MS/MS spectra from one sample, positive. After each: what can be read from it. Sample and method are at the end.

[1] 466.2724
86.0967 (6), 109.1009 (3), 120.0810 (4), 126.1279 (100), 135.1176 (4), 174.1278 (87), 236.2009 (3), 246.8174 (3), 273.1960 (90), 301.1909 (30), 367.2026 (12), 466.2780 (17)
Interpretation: Ion C27H36N3O4+, likely [M+H]+ of C27H35N3O4; structure open. Confidence 0.73. Retention time: 4.3 min.
Peak assignments: m/z 86.0967 C5H12N+; m/z 120.0810 C8H10N+; m/z 126.1279 C8H16N+; m/z 174.1278 C12H16N+; m/z 273.1960 C17H25N2O+ (loss of C10H11NO3); m/z 301.1909 C18H25N2O2+ (loss of C9H11NO2); m/z 367.2026 C22H27N2O3+ (loss of C5H9NO)

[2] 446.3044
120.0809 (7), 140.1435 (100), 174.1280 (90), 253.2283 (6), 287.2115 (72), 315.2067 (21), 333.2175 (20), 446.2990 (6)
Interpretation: Best ion formula, uncertain: C25H40N3O4+. Class: Carboxylic acids and derivatives. Confidence 0.85. Retention time: 4.4 min.
Peak assignments: m/z 120.0809 C8H10N+; m/z 140.1435 C9H18N+; m/z 174.1280 C12H16N+; m/z 253.2283 C15H29N2O+ (loss of C10H11NO3); m/z 287.2115 C18H27N2O+ (loss of C7H13NO3); m/z 315.2067 C19H27N2O2+ (loss of C6H13NO2); m/z 333.2175 C19H29N2O3+ (loss of C6H11NO); m/z 446.2990 C25H40N3O4+ precursor

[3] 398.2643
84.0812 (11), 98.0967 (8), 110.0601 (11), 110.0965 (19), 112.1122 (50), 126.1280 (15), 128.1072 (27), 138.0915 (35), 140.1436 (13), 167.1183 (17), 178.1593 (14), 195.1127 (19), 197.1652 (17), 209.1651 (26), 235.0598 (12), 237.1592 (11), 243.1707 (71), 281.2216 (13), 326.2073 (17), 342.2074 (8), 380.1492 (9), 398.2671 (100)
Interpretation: Small ions: 167.1183 C9H15N2O+, 140.1436 C9H18N+, 138.0915 C8H12NO+, 128.1072 C7H14NO+, 126.1280 C8H16N+, 112.1122 C7H14N+, 110.0965 C7H12N+, 98.0967 C6H12N+, 84.0812 C5H10N+. Commonly read as 84.0812 (lysine or pipecolate immonium), though other structures fit. Candidate ion formulas, none certain: C20H36N3O5+ (score 0.24, explains 93%). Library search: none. Retention time: 4.4 min.

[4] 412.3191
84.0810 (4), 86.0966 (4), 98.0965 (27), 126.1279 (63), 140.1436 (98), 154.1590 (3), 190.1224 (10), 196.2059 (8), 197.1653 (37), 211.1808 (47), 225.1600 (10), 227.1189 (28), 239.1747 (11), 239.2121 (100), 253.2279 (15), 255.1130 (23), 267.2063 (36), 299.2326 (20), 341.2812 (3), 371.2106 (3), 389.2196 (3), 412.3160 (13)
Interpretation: Best ion formula, uncertain: C22H42N3O4+. This scan alone may not settle the call. Confidence 0.54. Retention time: 4.4 min.
Peak assignments: m/z 98.0965 C6H12N+; m/z 126.1279 C8H16N+; m/z 140.1436 C9H18N+; m/z 190.1224 C12H16NO+; m/z 196.2059 C13H26N+; m/z 197.1653 C11H21N2O+; m/z 211.1808 C12H23N2O+; m/z 225.1600 C12H21N2O2+ (loss of C10H21NO2); m/z 239.1747 C13H23N2O2+ (loss of C9H19NO2); m/z 239.2121 C14H27N2O+ (loss of C8H15NO3); m/z 253.2279 C15H29N2O+ (loss of C7H13NO3); m/z 267.2063 C15H27N2O2+ (loss of C7H15NO2); m/z 299.2326 C16H31N2O3+ (loss of C6H11NO); m/z 412.3160 C22H42N3O4+ precursor

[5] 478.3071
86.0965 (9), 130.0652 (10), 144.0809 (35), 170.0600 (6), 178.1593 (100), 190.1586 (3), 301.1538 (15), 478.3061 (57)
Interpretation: Best ion formula, uncertain: C29H40N3O3+. Confidence 0.73. Retention time: 4.4 min.
Peak assignments: m/z 86.0965 C5H12N+; m/z 130.0652 C9H8N+; m/z 144.0809 C10H10N+; m/z 170.0600 C11H8NO+; m/z 178.1593 C12H20N+; m/z 301.1538 C17H21N2O3+ (loss of C12H19N); m/z 478.3061 C29H40N3O3+ precursor

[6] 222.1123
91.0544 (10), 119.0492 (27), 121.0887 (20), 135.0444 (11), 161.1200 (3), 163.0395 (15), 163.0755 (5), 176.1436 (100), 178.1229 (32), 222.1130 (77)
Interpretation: Best ion formula, uncertain: C12H16NO3+. Confidence 0.50. Retention time: 4.5 min.
Peak assignments: m/z 91.0544 C7H7+ (loss of C5H9NO3); m/z 119.0492 C8H7O+ (loss of C4H9NO2); m/z 121.0887 C8H11N+•; m/z 135.0444 C8H7O2+ (loss of C4H9NO); m/z 163.0395 C9H7O3+ (loss of C3H9N); m/z 163.0755 C10H11O2+ (loss of C2H5NO); m/z 178.1229 C11H16NO+ (loss of CO2); m/z 222.1130 C12H16NO3+ precursor

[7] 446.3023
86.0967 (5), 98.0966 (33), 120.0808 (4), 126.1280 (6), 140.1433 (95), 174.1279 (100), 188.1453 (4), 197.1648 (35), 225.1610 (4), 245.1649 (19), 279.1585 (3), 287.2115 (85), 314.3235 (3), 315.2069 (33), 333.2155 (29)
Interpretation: Best ion formula, uncertain: C25H40N3O4+. Class: Carboxylic acids and derivatives. Confidence 0.85. Retention time: 4.5 min.
Peak assignments: m/z 86.0967 C5H12N+; m/z 98.0966 C6H12N+; m/z 126.1280 C8H16N+; m/z 140.1433 C9H18N+; m/z 174.1279 C12H16N+; m/z 197.1648 C11H21N2O+; m/z 245.1649 C15H21N2O+; m/z 287.2115 C18H27N2O+ (loss of C7H13NO3); m/z 315.2069 C19H27N2O2+ (loss of C6H13NO2)

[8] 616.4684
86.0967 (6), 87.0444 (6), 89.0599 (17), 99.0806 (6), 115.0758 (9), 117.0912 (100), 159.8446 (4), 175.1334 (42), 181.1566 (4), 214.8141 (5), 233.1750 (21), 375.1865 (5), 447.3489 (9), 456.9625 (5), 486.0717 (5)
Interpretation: Small ions: 117.0912 C6H13O2+, 115.0758 C6H11O2+, 99.0806 C6H11O+, 89.0599 C4H9O2+, 87.0444 C4H7O2+, 86.0967 C5H12N+. Commonly read as 89.0599 (polyethylene glycol unit), though other structures fit. Candidate ion formulas, none certain: C34H67NO6P+ (score 0.37, explains 75%). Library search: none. Retention time: 4.5 min.

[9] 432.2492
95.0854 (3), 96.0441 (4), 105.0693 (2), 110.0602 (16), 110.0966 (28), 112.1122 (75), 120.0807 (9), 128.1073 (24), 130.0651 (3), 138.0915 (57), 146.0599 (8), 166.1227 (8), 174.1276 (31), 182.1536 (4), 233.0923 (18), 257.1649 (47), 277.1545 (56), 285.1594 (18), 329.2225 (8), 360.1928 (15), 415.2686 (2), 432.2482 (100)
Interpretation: Best ion formula, uncertain: C23H34N3O5+. Confidence 0.58. Retention time: 4.6 min.
Peak assignments: m/z 96.0441 C5H6NO+; m/z 110.0602 C6H8NO+; m/z 110.0966 C7H12N+; m/z 112.1122 C7H14N+; m/z 120.0807 C8H10N+; m/z 128.1073 C7H14NO+; m/z 130.0651 C9H8N+; m/z 138.0915 C8H12NO+; m/z 146.0599 C9H8NO+; m/z 166.1227 C10H16NO+; m/z 174.1276 C12H16N+; m/z 182.1536 C11H20NO+; m/z 233.0923 C12H13N2O3+ (loss of C11H21NO2); m/z 257.1649 C16H21N2O+ (loss of C7H13NO4); m/z 277.1545 C15H21N2O3+ (loss of C8H13NO2); m/z 285.1594 C17H21N2O2+ (loss of C6H13NO3); m/z 329.2225 C20H29N2O2+ (loss of C3H5NO3); m/z 360.1928 C19H26N3O4+ (loss of C4H8O); m/z 432.2482 C23H34N3O5+ precursor

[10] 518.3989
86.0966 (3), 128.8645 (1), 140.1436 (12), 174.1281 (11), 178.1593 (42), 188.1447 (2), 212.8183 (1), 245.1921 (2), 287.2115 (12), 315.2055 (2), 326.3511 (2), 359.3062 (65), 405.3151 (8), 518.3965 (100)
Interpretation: Small ions: 174.1281 C12H16N+, 140.1436 C9H18N+, 86.0966 C5H12N+. No formula scored well. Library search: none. Retention time: 4.6 min.

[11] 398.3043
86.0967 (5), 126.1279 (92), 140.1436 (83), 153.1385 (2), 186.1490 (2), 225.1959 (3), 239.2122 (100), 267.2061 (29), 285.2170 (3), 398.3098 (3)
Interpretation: Best ion formula, uncertain: C21H40N3O4+. Confidence 0.68. Retention time: 4.6 min.
Peak assignments: m/z 86.0967 C5H12N+; m/z 126.1279 C8H16N+; m/z 140.1436 C9H18N+; m/z 239.2122 C14H27N2O+ (loss of C7H13NO3); m/z 267.2061 C15H27N2O2+ (loss of C6H13NO2)

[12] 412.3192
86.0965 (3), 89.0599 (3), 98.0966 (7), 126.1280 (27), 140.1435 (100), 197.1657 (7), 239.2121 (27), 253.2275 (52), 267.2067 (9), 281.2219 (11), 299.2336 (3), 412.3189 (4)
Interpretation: Small ions: 140.1435 C9H18N+, 126.1280 C8H16N+, 98.0966 C6H12N+. Candidate ion formulas, none certain: C22H42N3O4+ (score 0.09, explains 100%). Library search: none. Retention time: 4.6 min.

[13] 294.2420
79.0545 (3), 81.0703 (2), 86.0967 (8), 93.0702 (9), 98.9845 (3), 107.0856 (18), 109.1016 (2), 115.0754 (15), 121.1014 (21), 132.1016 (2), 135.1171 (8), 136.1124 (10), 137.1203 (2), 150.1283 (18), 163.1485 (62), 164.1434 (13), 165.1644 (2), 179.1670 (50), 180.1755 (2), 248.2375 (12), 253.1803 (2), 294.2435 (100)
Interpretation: Ion C18H32NO2+, likely [M+H]+ of C18H31NO2; structure open. Class: Carboxylic acids and derivatives. Confidence 0.82. Retention time: 4.6 min.
Peak assignments: m/z 79.0545 C6H7+; m/z 86.0967 C5H12N+; m/z 93.0702 C7H9+; m/z 107.0856 C8H11+ (loss of C10H21NO2); m/z 115.0754 C6H11O2+ (loss of C12H21N); m/z 121.1014 C9H13+ (loss of C9H19NO2); m/z 135.1171 C10H15+ (loss of C8H17NO2); m/z 136.1124 C9H14N+ (loss of C9H18O2); m/z 150.1283 C10H16N+ (loss of C8H16O2); m/z 163.1485 C12H19+ (loss of C6H13NO2); m/z 164.1434 C11H18N+ (loss of C7H14O2); m/z 248.2375 C17H30N+ (loss of CH2O2); m/z 294.2435 C18H32NO2+ precursor

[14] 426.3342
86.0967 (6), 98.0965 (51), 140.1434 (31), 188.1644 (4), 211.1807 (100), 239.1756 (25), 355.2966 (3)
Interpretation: Small ions: 140.1434 C9H18N+, 98.0965 C6H12N+, 86.0967 C5H12N+. Candidate ion formulas, none certain: C23H44N3O4+ (score 0.17, explains 100%). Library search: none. Retention time: 4.6 min.

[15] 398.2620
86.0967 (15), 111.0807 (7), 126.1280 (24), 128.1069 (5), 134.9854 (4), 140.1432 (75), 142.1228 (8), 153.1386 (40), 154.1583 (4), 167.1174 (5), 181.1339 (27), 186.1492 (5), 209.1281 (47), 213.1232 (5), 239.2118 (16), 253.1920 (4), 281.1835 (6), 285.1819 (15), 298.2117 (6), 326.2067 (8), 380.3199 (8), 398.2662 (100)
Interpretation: Small ions: 154.1583 C10H20N+, 153.1386 C9H17N2+, 142.1228 C8H16NO+, 140.1432 C9H18N+, 126.1280 C8H16N+, 111.0807 C7H11O+, 86.0967 C5H12N+. Commonly read as 86.0967 (leucine or isoleucine immonium), though other structures fit. No formula scored well. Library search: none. Retention time: 4.7 min.

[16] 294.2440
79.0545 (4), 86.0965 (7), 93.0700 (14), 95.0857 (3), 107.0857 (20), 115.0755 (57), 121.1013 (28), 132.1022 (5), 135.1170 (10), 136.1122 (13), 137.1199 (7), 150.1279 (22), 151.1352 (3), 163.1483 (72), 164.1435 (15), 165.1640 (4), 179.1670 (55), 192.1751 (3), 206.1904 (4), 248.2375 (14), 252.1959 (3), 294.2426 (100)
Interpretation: Ion C18H32NO2+, likely [M+H]+ of C18H31NO2; structure open. Class: Carboxylic acids and derivatives. Confidence 0.82. Retention time: 4.7 min.
Peak assignments: m/z 79.0545 C6H7+; m/z 86.0965 C5H12N+; m/z 93.0700 C7H9+; m/z 107.0857 C8H11+ (loss of C10H21NO2); m/z 115.0755 C6H11O2+ (loss of C12H21N); m/z 121.1013 C9H13+ (loss of C9H19NO2); m/z 132.1022 C6H14NO2+ (loss of C12H18); m/z 135.1170 C10H15+ (loss of C8H17NO2); m/z 136.1122 C9H14N+ (loss of C9H18O2); m/z 150.1279 C10H16N+ (loss of C8H16O2); m/z 163.1483 C12H19+ (loss of C6H13NO2); m/z 164.1435 C11H18N+ (loss of C7H14O2); m/z 165.1640 C12H21+ (loss of C6H11NO2); m/z 192.1751 C13H22N+ (loss of C5H10O2); m/z 206.1904 C14H24N+ (loss of C4H8O2); m/z 248.2375 C17H30N+ (loss of CH2O2); m/z 252.1959 C15H26NO2+ (loss of C3H6); m/z 294.2426 C18H32NO2+ precursor

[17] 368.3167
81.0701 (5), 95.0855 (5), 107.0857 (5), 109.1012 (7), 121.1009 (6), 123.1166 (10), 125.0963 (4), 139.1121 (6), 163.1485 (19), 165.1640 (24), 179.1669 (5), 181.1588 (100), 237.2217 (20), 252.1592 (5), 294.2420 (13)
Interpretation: Ion C22H42NO3+, likely [M+H]+ of C22H41NO3; structure open. Confidence 0.84. Retention time: 4.7 min.
Peak assignments: m/z 81.0701 C6H9+; m/z 95.0855 C7H11+; m/z 107.0857 C8H11+; m/z 109.1012 C8H13+; m/z 121.1009 C9H13+; m/z 123.1166 C9H15+; m/z 139.1121 C9H15O+; m/z 163.1485 C12H19+; m/z 165.1640 C12H21+; m/z 181.1588 C12H21O+ (loss of C10H21NO2); m/z 237.2217 C16H29O+ (loss of C6H13NO2); m/z 294.2420 C18H32NO2+ (loss of C4H10O)

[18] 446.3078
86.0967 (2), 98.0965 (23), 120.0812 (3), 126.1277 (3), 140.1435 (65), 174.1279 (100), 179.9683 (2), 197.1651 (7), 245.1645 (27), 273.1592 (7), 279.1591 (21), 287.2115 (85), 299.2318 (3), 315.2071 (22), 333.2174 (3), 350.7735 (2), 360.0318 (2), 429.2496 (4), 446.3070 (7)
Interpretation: Small ions: 174.1279 C12H16N+, 140.1435 C9H18N+, 98.0965 C6H12N+. No formula scored well. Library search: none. Retention time: 4.7 min.

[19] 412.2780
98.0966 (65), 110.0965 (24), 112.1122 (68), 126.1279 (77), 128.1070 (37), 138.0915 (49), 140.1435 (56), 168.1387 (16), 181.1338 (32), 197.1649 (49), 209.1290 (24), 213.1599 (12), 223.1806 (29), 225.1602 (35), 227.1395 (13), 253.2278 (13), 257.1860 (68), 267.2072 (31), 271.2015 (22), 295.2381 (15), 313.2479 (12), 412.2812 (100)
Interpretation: Small ions: 168.1387 C10H18NO+, 140.1435 C9H18N+, 138.0915 C8H12NO+, 126.1279 C8H16N+, 112.1122 C7H14N+, 110.0965 C7H12N+, 98.0966 C6H12N+. No formula scored well. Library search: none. Retention time: 4.7 min.

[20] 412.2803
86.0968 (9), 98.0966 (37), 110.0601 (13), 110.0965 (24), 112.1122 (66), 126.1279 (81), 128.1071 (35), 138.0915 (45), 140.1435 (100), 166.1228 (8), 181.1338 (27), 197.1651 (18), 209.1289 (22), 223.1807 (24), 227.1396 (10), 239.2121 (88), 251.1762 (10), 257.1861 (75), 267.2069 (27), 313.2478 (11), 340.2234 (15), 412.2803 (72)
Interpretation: Candidate ion formulas, none certain: C21H38N3O5+ (score 0.61, explains 100%). If right, neutral C21H37N3O5, [M+H]+. If C21H38N3O5+: fragments: 340.2234 C17H30N3O4+, 313.2478 C17H33N2O3+, 267.2069 C15H27N2O2+, 257.1861 C13H25N2O3+, 251.1762 C14H23N2O2+, 239.2121 C14H27N2O+, 227.1396 C11H19N2O3+, 223.1807 C13H23N2O+, 209.1289 C11H17N2O2+, 197.1651 C11H21N2O+, 181.1338 C10H17N2O+, 166.1228 C10H16NO+, 140.1435 C9H18N+, 138.0915 C8H12NO+, 128.1071 C7H14NO+, 126.1279 C8H16N+, 112.1122 C7H14N+, 110.0965 C7H12N+, 110.0601 C6H8NO+, 98.0966 C6H12N+, 86.0968 C5H12N+. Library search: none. Retention time: 4.8 min.

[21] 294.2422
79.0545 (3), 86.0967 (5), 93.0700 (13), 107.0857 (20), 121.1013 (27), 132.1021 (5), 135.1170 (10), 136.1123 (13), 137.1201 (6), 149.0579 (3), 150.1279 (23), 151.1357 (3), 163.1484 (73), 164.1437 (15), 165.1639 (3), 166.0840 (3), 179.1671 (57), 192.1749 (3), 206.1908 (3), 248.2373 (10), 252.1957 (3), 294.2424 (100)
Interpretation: Ion C18H32NO2+, likely [M+H]+ of C18H31NO2; structure open. Class: Carboxylic acids and derivatives. Confidence 0.82. Retention time: 4.8 min.
Peak assignments: m/z 79.0545 C6H7+; m/z 86.0967 C5H12N+; m/z 93.0700 C7H9+; m/z 107.0857 C8H11+ (loss of C10H21NO2); m/z 121.1013 C9H13+ (loss of C9H19NO2); m/z 132.1021 C6H14NO2+ (loss of C12H18); m/z 135.1170 C10H15+ (loss of C8H17NO2); m/z 136.1123 C9H14N+ (loss of C9H18O2); m/z 150.1279 C10H16N+ (loss of C8H16O2); m/z 163.1484 C12H19+ (loss of C6H13NO2); m/z 164.1437 C11H18N+ (loss of C7H14O2); m/z 192.1749 C13H22N+ (loss of C5H10O2); m/z 248.2373 C17H30N+ (loss of CH2O2); m/z 294.2424 C18H32NO2+ precursor

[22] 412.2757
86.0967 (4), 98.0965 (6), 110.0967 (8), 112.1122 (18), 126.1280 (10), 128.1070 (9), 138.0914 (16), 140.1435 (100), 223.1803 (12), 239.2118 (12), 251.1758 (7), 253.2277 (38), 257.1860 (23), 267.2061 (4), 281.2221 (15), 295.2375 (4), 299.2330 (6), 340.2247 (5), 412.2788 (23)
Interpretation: Small ions: 140.1435 C9H18N+, 126.1280 C8H16N+, 112.1122 C7H14N+, 110.0967 C7H12N+, 98.0965 C6H12N+. No formula scored well. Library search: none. Retention time: 4.8 min.

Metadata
Species: Amycolatopsis
Instrument: Q-Exactive
Study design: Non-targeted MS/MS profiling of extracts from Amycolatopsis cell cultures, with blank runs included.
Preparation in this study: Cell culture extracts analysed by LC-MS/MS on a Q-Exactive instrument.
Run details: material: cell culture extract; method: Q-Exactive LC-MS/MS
Study: Amycolatopsis Extracts
